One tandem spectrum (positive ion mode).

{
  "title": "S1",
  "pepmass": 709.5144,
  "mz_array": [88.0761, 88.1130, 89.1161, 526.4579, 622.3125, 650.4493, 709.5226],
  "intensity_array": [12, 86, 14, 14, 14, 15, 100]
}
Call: Small ions: 88.1130 C5H14N+, 88.0761 C4H10NO+. Retention 295 s.

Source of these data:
Organism or sample type: Homo sapiens
Treatment: rest
Material: plasma
Clinical group: healthy control
Method: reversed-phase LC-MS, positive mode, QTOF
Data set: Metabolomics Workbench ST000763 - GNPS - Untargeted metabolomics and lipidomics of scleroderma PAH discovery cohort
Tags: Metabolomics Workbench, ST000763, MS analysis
